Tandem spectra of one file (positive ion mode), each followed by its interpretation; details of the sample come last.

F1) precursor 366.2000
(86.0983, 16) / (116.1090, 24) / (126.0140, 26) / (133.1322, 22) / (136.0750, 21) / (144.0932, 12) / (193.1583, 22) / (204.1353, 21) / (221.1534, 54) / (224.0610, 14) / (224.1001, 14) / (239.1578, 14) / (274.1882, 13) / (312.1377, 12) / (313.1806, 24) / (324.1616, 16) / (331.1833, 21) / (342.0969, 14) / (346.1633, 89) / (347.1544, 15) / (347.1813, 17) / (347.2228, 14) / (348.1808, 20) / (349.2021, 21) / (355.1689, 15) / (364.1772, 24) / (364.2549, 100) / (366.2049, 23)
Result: Best ion formula, uncertain: C18H28N3O5+. A better scan would help confirm this. It comes off at 3.0 min.

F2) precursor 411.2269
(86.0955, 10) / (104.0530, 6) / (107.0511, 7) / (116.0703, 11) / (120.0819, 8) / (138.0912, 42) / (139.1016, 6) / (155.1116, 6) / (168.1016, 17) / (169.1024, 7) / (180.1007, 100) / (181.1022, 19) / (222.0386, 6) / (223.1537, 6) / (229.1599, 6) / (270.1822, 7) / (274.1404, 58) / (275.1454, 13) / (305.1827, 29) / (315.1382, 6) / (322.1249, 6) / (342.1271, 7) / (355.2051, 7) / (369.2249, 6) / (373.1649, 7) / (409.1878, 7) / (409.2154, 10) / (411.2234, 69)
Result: Low-mass fragments fit 116.0703 C5H10NO2+, 86.0955 C5H12N+. It comes off at 3.0 min.

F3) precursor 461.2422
(86.0985, 4) / (157.0960, 15) C7H13N2O2+ / (169.0999, 4) C13H13+ / (174.0931, 3) / (187.1048, 3) / (205.0987, 10) / (206.0976, 3) / (215.1398, 3) / (219.0803, 3) / (225.0702, 3) / (227.0636, 3) / (229.1523, 100) C11H21N2O3+ / (230.1520, 8) C15H20NO+ / (233.0919, 3) / (261.1186, 3) / (305.1779, 4) / (329.1505, 3) / (370.7111, 3) / (382.2124, 4) / (397.2044, 3) / (415.2474, 4) / (420.1318, 11) / (427.2702, 3) / (438.1543, 10) / (443.2247, 4) / (459.2250, 7) / (459.2589, 14) / (461.2459, 24)
Result: Likely formula C20H36N4O6S ([M+H]+, ion C20H37N4O6S+). Class: Carboxylic acids and derivatives. A better scan would help confirm this. It comes off at 3.0 min.

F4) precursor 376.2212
(116.0701, 17) C5H10NO2+ / (120.0774, 27) / (132.1015, 13) C6H14NO2+ / (139.1107, 16) C9H15O+ / (146.0875, 16) / (150.0933, 15) / (165.0596, 16) / (167.0866, 15) / (168.0953, 18) C4H14N3O4+ / (183.1456, 26) / (185.1626, 22) C10H21N2O+ / (187.1075, 14) C8H15N2O3+ / (187.1284, 12) / (213.1555, 29) / (229.1583, 17) C16H21O+ / (233.1318, 21) C18H17+ / (244.1047, 17) C13H14N3O2+ / (263.1393, 56) / (264.1386, 17) C18H18NO+ / (275.1948, 11) / (281.0188, 11) / (294.1850, 18) / (320.3676, 12) / (357.1895, 12) / (360.1942, 20) / (361.1173, 16) / (374.2551, 14) / (376.2184, 100) precursor
Result: Likely formula C20H29N3O4 ([M+H]+, ion C20H30N3O4+). A better scan would help confirm this. It comes off at 3.0 min.
Ranked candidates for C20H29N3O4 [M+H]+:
- Leu-Pro-Phe, CC(C)CC(N)C(=O)N1CCCC1C(=O)NC(Cc1ccccc1)C(=O)O 11%
- Phe-Pro-Ile, CCC(C)C(NC(=O)C1CCCN1C(=O)C(N)Cc1ccccc1)C(=O)O 10%
- Ile-Pro-Phe, CCC(C)C(N)C(=O)N1CCCC1C(=O)NC(Cc1ccccc1)C(=O)O 7%
- Ile-Phe-Pro, CCC(C)C(N)C(=O)NC(Cc1ccccc1)C(=O)N1CCCC1C(=O)O 4%
- CC(C)CC(N)C(=O)N1CCC(C(=O)NC(C(=O)O)c2ccccc2)CC1 4%
- other 64%

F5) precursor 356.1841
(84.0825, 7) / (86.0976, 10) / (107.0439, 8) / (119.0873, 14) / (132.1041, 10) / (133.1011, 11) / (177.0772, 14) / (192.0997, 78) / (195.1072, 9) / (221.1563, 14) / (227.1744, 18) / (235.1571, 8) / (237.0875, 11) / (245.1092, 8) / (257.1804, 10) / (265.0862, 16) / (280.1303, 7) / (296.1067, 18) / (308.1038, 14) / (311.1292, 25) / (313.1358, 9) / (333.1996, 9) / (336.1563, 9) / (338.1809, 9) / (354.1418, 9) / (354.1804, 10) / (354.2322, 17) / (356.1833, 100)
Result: Best ion formula, uncertain: C19H27NNaO4+. Another ion of the same compound would help confirm this. It comes off at 3.0 min.

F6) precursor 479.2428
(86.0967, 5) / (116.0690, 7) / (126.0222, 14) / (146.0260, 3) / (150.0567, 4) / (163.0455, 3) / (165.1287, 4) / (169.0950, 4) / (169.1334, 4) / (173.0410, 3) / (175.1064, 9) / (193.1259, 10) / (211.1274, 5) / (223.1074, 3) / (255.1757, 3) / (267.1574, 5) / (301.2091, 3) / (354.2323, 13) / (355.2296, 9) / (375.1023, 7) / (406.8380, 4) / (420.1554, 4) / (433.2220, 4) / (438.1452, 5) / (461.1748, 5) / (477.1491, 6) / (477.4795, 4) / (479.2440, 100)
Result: Best ion formula, uncertain: C21H36N4NaO7+. Another ion of the same compound would help confirm this. It comes off at 3.1 min.

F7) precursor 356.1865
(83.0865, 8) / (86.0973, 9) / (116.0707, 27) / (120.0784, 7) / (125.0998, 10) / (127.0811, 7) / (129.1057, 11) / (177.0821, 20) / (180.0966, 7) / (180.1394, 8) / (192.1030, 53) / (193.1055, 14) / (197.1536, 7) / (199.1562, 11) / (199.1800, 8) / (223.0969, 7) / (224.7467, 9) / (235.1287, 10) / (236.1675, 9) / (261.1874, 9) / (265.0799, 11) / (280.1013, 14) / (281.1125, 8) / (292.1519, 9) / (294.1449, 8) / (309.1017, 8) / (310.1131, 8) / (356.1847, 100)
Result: Low-mass fragments fit 116.0707 C5H10NO2+, 86.0973 C5H12N+, 83.0865 C6H11+. It comes off at 3.1 min.

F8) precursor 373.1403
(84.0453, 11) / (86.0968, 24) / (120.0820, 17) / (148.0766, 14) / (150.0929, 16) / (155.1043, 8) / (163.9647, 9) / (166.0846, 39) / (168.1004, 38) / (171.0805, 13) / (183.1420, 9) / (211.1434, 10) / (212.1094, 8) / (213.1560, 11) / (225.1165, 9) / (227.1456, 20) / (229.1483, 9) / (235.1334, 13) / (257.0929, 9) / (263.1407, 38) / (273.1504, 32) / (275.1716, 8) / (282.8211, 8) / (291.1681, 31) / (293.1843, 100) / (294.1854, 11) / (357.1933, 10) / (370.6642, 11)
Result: Neutral losses: SO3 to 293.1843. Low-mass fragments fit 86.0968 C5H12N+, 84.0453 C4H6NO+. It comes off at 3.1 min.

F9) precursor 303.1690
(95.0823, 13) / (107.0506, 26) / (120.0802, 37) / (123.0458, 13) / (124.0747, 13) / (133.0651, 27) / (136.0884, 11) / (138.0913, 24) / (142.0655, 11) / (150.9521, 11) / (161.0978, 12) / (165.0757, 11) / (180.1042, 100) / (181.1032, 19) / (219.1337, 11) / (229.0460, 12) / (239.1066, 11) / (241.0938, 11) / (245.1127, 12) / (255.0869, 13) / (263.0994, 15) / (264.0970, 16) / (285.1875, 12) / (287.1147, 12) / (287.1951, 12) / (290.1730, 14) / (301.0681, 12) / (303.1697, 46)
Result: Best ion formula, uncertain: C17H23N2O3+. A better scan would help confirm this. Some main peaks are unassigned, so the spectrum may be mixed. It comes off at 3.1 min.

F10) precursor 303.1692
(87.1016, 4) / (92.0195, 4) / (109.0625, 4) C7H9O+ / (123.1160, 5) C9H15+ / (124.0736, 25) C7H10NO+ / (133.0639, 24) C9H9O+ / (146.0637, 7) / (159.1168, 6) C12H15+ / (173.0707, 4) C10H9N2O+ / (180.0640, 4) C9H10NO3+ / (180.1015, 100) C10H14NO2+ / (181.0639, 8) / (181.1035, 13) / (196.1090, 5) C14H14N+ / (203.1212, 4) / (211.1283, 6) / (224.1120, 6) / (231.0680, 6) / (240.0891, 5) / (263.0998, 4) / (267.1349, 7) / (267.2255, 5) / (268.1593, 5) / (280.1513, 6) / (282.0646, 5) / (285.1451, 5) / (301.0746, 6) / (303.1658, 34) precursor
Result: Best ion formula, uncertain: C17H23N2O3+. A better scan would help confirm this. It comes off at 3.1 min.

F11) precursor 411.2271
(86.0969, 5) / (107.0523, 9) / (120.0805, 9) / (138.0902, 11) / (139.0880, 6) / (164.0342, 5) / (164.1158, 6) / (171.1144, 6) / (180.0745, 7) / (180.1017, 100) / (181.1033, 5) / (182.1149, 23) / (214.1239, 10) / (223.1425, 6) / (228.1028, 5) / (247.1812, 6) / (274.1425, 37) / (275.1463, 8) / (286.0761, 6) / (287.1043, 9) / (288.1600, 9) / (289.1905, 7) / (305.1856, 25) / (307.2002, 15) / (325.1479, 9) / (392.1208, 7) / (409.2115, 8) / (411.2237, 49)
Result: Low-mass fragments fit 120.0805 C8H10N+, 86.0969 C5H12N+. It comes off at 3.1 min.

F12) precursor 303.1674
(97.0629, 5) C6H9O+ / (110.0717, 8) / (112.0917, 5) / (120.0811, 8) C8H10N+ / (121.0635, 7) C8H9O+ / (122.0615, 5) / (124.0767, 12) / (133.0639, 16) C9H9O+ / (134.0659, 5) / (146.0656, 4) / (147.0784, 12) C10H11O+ / (164.1113, 4) / (173.0943, 8) C12H13O+ / (173.1304, 6) C13H17+ / (179.0923, 6) / (180.0291, 6) / (180.1010, 100) C10H14NO2+ / (181.1032, 17) / (209.0925, 3) / (229.0763, 6) / (231.0658, 3) / (237.2361, 5) / (239.1005, 4) / (267.1344, 9) / (281.0726, 4) / (285.1048, 4) / (301.1852, 5) / (303.1714, 25) precursor
Result: Likely formula C17H22N2O3 ([M+H]+, ion C17H23N2O3+). A better scan would help confirm this. It comes off at 3.1 min.

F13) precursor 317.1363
(86.1011, 11) / (105.0706, 7) C8H9+ / (107.0478, 11) C7H7O+ / (111.0544, 7) / (121.0280, 7) C7H5O2+ / (133.0655, 87) C9H9O+ / (134.0692, 7) / (145.0650, 17) C10H9O+ / (159.0820, 11) / (161.0586, 28) C10H9O2+ / (162.0614, 7) / (175.1102, 8) C12H15O+ / (176.0661, 7) / (179.0688, 24) C10H11O3+ / (187.0743, 12) C12H11O2+ / (207.0874, 7) / (254.1355, 13) / (263.0994, 19) / (281.1156, 100) C18H17O3+ (2 H2O lost) / (281.1545, 11) / (282.1181, 14) / (299.1140, 9) / (299.1866, 8) / (300.1982, 8) / (301.1079, 8) C17H17O5+ (CH4 lost) / (303.1664, 10) / (307.2447, 8) / (315.0596, 7)
Result: Best ion formula, uncertain: C18H21O5+. It comes off at 3.1 min.

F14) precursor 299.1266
(103.0558, 7) / (133.0637, 19) C9H9O+ / (145.0649, 10) C10H9O+ / (149.0942, 11) C10H13O+ / (157.9653, 8) / (161.0571, 9) C10H9O2+ / (171.0835, 7) / (177.0889, 13) C11H13O2+ / (179.0730, 10) / (187.0739, 28) C12H11O2+ / (189.1261, 9) / (193.0823, 8) / (197.1242, 9) / (205.0836, 14) C12H13O3+ (C6H6O lost) / (217.1209, 22) C14H17O2+ (C4H2O2 lost) / (219.1372, 100) / (220.1443, 13) / (229.1061, 7) / (235.1262, 7) / (247.2065, 7) / (263.1257, 9) / (265.1418, 15) / (266.1512, 11) / (281.1155, 44) C18H17O3+ (H2O lost) / (282.1223, 14) / (283.1652, 12) / (297.1239, 8) / (297.1758, 8)
Result: Best ion formula, uncertain: C18H19O4+. It comes off at 3.2 min.
Ranked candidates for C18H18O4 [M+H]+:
- Enterolactone, O=C1OCC(Cc2cccc(O)c2)C1Cc1cccc(O)c1 10%
- other 90%

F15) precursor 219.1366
(79.0588, 4) / (115.0563, 2) / (119.0787, 2) / (120.0852, 3) / (121.0647, 3) C8H9O+ (C6H10O lost) / (123.0830, 3) / (132.9879, 4) / (135.0231, 3) / (135.1144, 2) C10H15+ (C4H4O2 lost) / (149.0419, 5) / (149.0609, 4) / (149.0870, 4) / (149.1052, 4) / (150.0576, 3) / (157.1046, 2) / (163.0759, 13) C10H11O2+ (C4H8 lost) / (164.0826, 12) / (165.0871, 3) / (169.0608, 4) / (173.1315, 3) C13H17+ (CH2O2 lost) / (177.0893, 33) C11H13O2+ (C3H6 lost) / (179.0976, 6) / (182.1421, 3) / (191.1045, 9) C12H15O2+ (C2H4 lost) / (196.0567, 3) / (199.0662, 3) / (204.1118, 4) / (219.1369, 100) precursor
Result: Composition C14H19O2+; not identified further. A better scan would help confirm this. It comes off at 3.2 min.
Ranked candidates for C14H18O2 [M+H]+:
- 2,2,7,7-tetramethyl-3,6-dihydrofuro[3,2-g][1]benzofuran, CC1(C)Cc2ccc3c(c2O1)OC(C)(C)C3 11%
- 3,8-dimethyl-2,3,4,7,8,9-hexahydropyrano[2,3-g]chromene, CC1COc2cc3c(cc2C1)OCC(C)C3 5%
- 2,2-dimethyl-7-(2-methylprop-2-enoxy)-3H-1-benzofuran, C=C(C)COc1cccc2c1OC(C)(C)C2 4%
- other 80%

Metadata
Species: Mus musculus
Acquired on: maXis
Health: FVB, NASH driven HCC
Method: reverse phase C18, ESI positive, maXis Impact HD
Extract: ethanol-water (9:1)
Time: 5 months
Material: feces
Treatment: high-fat diet
Antibiotics: none
Strain: C57Bl/6
Title: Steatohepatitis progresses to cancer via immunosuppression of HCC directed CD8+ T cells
